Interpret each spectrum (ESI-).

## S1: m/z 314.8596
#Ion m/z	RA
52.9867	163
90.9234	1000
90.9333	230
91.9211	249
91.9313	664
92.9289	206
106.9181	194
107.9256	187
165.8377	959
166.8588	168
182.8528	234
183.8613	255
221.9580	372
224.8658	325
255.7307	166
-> Reads as inorganic or metal-containing ion.

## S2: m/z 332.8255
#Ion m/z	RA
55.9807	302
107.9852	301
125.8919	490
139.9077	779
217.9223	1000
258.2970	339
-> Reads as inorganic or metal-containing ion.

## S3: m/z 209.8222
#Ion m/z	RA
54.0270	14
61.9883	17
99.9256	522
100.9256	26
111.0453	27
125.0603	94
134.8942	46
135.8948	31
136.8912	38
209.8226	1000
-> Reads as inorganic or metal-containing ion.

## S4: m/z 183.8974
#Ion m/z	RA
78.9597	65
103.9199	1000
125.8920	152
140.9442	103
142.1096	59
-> Reads as inorganic or metal-containing ion.

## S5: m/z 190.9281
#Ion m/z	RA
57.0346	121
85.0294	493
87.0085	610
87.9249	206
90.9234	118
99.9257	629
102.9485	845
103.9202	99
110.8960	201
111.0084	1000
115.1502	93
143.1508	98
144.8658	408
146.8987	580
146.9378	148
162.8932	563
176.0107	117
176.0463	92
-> Reads as inorganic or metal-containing ion.

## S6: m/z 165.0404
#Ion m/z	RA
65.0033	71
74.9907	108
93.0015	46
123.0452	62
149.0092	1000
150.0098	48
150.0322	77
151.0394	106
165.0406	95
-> Not annotated.

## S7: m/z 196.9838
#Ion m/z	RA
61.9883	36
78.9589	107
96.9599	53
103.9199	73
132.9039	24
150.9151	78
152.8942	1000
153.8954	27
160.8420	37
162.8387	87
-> Reads as inorganic or metal-containing ion.

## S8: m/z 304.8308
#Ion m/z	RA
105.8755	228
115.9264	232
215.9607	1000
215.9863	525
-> Reads as inorganic or metal-containing ion.

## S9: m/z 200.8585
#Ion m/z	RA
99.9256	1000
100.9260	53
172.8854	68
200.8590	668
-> Reads as inorganic or metal-containing ion.

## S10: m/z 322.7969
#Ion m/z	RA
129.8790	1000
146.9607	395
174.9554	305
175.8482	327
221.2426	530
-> Reads as inorganic or metal-containing ion.

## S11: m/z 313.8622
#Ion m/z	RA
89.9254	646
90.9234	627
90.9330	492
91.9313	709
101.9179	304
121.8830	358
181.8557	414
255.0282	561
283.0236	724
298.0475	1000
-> Reads as inorganic or metal-containing ion.

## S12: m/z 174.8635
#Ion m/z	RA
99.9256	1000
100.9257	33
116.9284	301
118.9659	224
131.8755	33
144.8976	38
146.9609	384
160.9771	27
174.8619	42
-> Reads as inorganic or metal-containing ion.

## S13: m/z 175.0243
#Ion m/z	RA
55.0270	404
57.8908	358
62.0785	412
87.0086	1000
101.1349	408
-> Composition C6H7O6-; not identified further. Some main peaks are unassigned, so the spectrum may be mixed.

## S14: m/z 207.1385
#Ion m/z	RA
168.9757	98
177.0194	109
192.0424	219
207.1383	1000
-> Ion formula probably C13H19O2-.

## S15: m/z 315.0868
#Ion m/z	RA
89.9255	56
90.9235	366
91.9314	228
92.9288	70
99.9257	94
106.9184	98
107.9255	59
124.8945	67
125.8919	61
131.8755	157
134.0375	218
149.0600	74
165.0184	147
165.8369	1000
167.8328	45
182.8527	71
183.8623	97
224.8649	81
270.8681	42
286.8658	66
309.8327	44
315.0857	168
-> Ion formula probably C17H15O6-. Some main peaks are unassigned, so the spectrum may be mixed.

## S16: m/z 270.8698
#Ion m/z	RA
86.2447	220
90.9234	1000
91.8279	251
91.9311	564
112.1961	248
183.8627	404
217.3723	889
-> Reads as inorganic or metal-containing ion.
